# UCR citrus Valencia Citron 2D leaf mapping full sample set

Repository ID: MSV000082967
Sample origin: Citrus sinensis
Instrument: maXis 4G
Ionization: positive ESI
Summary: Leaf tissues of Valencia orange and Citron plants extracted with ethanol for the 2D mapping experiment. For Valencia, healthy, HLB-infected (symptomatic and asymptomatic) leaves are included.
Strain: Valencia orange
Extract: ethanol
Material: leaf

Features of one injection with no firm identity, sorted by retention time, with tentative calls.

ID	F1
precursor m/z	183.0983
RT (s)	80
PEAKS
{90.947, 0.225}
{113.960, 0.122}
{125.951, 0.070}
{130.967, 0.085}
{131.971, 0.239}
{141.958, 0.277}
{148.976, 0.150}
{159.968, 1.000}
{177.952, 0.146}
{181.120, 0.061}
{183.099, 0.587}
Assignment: Reads as inorganic or metal-containing ion. Confidence 0.80.

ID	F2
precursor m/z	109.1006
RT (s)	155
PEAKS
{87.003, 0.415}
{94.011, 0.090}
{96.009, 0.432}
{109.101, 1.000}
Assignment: Best ion formula, uncertain: C8H13+. Possibly formed in the source.

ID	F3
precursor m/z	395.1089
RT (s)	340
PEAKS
{116.000, 0.118}
{134.017, 0.069}
{134.087, 0.081}
{145.063, 0.065}
{177.052, 0.065} = C8H10NaO3+
{181.923, 0.065}
{210.992, 0.126}
{267.130, 0.077}
{280.112, 0.114}
{310.186, 0.073}
{318.912, 0.049}
{349.161, 0.110}
{357.127, 0.065}
{365.064, 0.870} = C18H14NaO7+ loss of C2H6
{379.075, 0.114} = C19H16NaO7+ loss of CH4
{380.072, 0.138}
{383.236, 0.069}
{395.109, 1.000} = C20H20NaO7+ precursor
Assignment: C20H20NaO7+; most likely C20H20O7 as [M+Na]+. No structure assigned. This scan alone may not settle the call. Confidence 0.72.

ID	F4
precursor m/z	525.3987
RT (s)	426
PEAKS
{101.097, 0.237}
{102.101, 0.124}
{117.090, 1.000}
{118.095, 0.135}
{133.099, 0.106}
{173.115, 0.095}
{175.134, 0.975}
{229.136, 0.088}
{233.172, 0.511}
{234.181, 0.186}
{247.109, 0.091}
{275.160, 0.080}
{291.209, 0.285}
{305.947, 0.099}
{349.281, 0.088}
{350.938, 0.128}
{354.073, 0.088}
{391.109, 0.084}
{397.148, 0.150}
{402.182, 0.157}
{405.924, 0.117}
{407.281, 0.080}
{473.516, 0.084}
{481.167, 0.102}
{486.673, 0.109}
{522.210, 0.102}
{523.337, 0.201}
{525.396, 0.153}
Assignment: Best ion formula, uncertain: C27H57O9+. This scan alone may not settle the call.

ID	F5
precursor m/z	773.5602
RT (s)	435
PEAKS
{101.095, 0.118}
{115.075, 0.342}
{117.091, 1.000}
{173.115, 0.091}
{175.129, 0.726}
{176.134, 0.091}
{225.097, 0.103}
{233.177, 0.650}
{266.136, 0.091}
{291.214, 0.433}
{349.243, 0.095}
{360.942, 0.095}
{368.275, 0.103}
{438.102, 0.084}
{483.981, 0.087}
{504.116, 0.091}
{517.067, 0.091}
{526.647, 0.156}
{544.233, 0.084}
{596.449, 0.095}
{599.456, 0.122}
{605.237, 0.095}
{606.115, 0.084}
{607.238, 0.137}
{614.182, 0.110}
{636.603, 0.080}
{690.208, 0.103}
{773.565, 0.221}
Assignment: C39H81O14+; most likely C39H80O14 as [M+H]+. No structure assigned.

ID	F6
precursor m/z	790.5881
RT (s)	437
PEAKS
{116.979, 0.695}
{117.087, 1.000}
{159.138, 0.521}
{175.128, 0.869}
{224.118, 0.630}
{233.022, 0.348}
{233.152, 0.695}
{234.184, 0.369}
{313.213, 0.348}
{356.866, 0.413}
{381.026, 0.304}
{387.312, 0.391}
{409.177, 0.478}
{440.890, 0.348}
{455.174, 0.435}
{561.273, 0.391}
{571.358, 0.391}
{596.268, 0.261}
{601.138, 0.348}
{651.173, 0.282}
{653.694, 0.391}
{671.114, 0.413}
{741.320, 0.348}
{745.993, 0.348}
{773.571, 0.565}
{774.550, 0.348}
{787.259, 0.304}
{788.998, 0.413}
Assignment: Best ion formula, uncertain: C39H84NO14+. This ion alone may not settle the call. Much of the strong signal is not assigned to this ion.

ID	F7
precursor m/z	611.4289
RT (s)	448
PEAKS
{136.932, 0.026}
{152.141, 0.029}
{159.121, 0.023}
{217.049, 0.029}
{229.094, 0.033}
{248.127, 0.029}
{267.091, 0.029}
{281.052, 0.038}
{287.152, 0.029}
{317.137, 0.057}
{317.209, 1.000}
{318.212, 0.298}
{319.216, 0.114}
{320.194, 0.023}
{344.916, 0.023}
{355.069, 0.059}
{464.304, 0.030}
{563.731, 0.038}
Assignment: Best ion formula, uncertain: C36H60NaO6+. Confidence 0.72.

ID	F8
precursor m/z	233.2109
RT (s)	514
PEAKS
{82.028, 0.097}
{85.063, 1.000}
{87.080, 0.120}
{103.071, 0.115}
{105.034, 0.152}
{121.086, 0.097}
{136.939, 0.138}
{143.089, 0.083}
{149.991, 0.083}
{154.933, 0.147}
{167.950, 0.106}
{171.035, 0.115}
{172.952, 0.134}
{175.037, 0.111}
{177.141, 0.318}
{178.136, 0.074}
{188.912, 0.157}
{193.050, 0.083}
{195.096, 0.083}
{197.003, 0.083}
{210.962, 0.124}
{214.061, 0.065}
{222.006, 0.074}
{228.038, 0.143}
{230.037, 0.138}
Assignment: Best ion formula, uncertain: C13H29O3+. Much of the strong signal is not assigned to this ion.

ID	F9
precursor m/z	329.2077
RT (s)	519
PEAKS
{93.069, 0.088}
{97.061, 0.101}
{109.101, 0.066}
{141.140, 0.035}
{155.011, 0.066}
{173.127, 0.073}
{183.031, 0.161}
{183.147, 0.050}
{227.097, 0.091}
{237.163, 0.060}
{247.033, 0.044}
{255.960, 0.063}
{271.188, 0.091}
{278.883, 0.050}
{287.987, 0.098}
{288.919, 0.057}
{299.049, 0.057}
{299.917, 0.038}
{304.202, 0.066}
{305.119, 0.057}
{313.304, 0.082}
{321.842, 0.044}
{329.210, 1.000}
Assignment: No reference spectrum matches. No confident formula. Small ions: 141.140 C8H17N2+, 109.101 C8H13+, 93.069 C7H9+.

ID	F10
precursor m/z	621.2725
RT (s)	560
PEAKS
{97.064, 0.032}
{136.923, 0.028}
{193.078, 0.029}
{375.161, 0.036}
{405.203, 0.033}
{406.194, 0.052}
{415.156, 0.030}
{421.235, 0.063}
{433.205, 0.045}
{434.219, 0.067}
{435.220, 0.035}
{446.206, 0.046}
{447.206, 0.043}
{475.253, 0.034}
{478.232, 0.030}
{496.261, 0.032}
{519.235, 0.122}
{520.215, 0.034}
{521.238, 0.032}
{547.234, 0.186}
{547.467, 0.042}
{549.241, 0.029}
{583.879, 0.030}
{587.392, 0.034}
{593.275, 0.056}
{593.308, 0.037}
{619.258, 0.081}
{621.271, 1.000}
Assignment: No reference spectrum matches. No confident formula. Mass differences fit CO to 593.275.

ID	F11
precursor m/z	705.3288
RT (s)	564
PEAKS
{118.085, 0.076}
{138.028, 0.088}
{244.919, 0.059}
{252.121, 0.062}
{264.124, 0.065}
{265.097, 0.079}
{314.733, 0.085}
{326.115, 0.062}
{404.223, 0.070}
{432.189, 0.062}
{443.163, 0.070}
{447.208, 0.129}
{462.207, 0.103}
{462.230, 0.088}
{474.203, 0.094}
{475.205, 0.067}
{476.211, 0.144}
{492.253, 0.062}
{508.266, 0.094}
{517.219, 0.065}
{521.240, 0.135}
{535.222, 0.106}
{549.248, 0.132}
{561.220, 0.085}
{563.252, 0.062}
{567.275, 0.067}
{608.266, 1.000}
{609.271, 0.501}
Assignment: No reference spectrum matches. No confident formula. Small ions: 138.028 C5H4N3O2+, 118.085 C5H12NO2+.

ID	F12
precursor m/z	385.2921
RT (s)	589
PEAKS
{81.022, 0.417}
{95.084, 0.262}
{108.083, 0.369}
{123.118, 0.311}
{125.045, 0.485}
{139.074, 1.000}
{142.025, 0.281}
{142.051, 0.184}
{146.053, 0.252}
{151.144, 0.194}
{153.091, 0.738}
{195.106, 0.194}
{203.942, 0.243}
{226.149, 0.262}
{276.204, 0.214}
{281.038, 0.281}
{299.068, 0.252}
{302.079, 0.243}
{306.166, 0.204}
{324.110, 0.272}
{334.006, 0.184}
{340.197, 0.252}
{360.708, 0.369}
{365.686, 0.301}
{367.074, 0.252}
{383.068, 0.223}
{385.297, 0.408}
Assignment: Best ion formula, uncertain: C22H41O5+. This ion alone may not settle the call. Much of the strong signal is not assigned to this ion.

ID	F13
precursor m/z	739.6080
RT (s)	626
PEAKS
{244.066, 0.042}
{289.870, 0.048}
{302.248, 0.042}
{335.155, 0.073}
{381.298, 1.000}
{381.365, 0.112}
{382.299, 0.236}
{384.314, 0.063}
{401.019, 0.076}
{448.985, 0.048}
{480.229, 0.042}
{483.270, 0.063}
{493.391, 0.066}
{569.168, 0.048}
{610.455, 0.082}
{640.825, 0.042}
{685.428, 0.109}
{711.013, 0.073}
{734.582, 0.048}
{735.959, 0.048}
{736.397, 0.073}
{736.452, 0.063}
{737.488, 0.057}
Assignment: Best ion formula, uncertain: C42H84NaO8+. This ion alone may not settle the call. Confidence 0.75.

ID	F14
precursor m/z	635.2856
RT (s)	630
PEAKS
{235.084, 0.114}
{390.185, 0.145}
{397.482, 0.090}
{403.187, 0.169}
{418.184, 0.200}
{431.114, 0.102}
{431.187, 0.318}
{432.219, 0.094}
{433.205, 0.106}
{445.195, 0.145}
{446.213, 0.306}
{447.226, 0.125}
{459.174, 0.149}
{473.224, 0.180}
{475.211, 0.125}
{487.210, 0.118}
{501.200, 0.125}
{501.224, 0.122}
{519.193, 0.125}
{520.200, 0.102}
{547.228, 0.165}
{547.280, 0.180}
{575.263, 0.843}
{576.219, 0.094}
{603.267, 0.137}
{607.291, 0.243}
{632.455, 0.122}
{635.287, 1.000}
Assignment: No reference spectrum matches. No confident formula. Mass differences fit CO to 607.291, C2H4O2 to 575.263.

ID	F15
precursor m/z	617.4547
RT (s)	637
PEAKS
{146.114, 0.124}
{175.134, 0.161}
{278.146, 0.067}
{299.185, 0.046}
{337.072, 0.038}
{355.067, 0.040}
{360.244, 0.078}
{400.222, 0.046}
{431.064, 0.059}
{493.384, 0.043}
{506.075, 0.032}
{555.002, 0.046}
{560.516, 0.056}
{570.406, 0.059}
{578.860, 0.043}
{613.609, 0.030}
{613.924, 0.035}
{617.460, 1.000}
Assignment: Best ion formula, uncertain: C32H66NaO9+. This ion alone may not settle the call.

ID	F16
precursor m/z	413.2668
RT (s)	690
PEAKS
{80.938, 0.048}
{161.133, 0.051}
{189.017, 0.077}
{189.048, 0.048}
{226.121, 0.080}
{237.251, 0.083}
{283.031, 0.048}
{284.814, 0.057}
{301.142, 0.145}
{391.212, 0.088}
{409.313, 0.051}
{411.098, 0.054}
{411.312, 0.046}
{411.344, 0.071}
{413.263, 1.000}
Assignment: The ion is C24H38NaO4+. This scan alone may not settle the call.

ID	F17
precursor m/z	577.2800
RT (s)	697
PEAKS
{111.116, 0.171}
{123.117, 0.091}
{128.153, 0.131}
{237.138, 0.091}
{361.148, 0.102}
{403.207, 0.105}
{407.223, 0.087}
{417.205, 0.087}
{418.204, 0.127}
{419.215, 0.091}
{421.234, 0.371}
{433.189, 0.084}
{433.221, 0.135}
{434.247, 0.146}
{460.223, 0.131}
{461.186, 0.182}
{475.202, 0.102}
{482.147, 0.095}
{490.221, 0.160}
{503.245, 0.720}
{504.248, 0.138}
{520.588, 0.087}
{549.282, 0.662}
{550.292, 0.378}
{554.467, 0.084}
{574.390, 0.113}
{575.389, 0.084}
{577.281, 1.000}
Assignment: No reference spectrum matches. No confident formula. Mass differences fit CO to 549.282. Small ions: 123.117 C9H15+, 111.116 C8H15+.

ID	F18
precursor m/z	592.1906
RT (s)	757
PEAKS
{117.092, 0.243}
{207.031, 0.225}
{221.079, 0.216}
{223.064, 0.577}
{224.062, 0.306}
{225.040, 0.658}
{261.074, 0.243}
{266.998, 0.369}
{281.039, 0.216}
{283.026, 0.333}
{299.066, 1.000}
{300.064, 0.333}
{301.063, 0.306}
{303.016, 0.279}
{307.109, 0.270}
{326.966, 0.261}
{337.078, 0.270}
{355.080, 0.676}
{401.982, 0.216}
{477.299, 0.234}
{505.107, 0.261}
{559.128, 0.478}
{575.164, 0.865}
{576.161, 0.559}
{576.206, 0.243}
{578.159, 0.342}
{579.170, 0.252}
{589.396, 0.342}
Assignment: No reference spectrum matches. No confident formula. Mass differences fit NH3 to 575.164. Small ions: 117.092 C6H13O2+.

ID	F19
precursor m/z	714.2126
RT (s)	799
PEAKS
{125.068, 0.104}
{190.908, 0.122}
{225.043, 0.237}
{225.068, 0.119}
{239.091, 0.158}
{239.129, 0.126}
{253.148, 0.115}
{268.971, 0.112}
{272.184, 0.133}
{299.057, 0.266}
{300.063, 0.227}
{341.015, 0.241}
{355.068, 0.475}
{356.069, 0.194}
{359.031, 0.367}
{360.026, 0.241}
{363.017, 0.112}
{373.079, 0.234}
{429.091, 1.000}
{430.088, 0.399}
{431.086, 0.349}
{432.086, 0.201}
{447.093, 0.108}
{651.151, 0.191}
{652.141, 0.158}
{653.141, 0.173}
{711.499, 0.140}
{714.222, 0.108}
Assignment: Reads as siloxane background ion. This scan alone may not settle the call. Confidence 0.93.
